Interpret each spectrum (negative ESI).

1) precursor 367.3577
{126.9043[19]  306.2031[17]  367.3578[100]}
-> Best ion formula, uncertain: C24H47O2-. RT 10.3 min.

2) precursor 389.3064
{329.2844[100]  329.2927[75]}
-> Composition C25H41O3-; not identified further. A better scan would help confirm this. (p = 0.96). RT 10.2 min.
Peak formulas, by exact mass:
  m/z 329.2844 C23H37O- (loss of C2H4O2)
Structure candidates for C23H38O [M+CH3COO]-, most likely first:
  3-heptadec-7-enylphenol, CCCCCCCCCC=CCCCCCCc1cccc(O)c1, p=16%
  something else, p=84%

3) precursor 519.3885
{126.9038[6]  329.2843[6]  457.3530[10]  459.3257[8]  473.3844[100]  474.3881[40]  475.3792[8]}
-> Composition C28H55O8-; not identified further. A better scan would help confirm this. (p = 0.96). RT 10.2 min.
Peak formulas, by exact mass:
  m/z 457.3530 C26H49O6- (loss of C2H6O2)
  m/z 473.3844 C27H53O6- (loss of CH2O2)

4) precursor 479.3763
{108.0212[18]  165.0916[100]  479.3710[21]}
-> Ion C29H51O5-, likely [M-H]- of C29H52O5; structure open. A better scan would help confirm this. (p = 0.89). RT 10.1 min.
Peak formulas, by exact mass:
  m/z 108.0212 C6H4O2-•
  m/z 165.0916 C10H13O2-
  m/z 479.3710 C29H51O5- (precursor)

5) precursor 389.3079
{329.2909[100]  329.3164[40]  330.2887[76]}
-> Composition C25H41O3-; not identified further. A better scan would help confirm this. Some main peaks are unassigned, so the spectrum may be mixed. RT 10.3 min.

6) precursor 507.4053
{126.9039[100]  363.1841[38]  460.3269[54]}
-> Best ion formula, uncertain: C31H55O5-. Some main peaks are unassigned, so the spectrum may be mixed. RT 10.2 min.

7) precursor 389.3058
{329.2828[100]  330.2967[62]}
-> Best ion formula, uncertain: C25H41O3-. A better scan would help confirm this. RT 10.3 min.

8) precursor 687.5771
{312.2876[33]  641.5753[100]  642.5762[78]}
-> Best ion formula, uncertain: C40H79O8-. A better scan would help confirm this. RT 10.0 min.

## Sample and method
Species: Asparagopsis taxiformis
MS platform: Bruker timsTOF
Study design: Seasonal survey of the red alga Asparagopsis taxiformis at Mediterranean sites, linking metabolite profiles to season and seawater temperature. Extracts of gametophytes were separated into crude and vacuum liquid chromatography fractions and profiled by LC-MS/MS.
This injection: material: gametophyte thalli; time: Winter; sampling year: 2021; fractiontype: F'; site: Bat galim
Data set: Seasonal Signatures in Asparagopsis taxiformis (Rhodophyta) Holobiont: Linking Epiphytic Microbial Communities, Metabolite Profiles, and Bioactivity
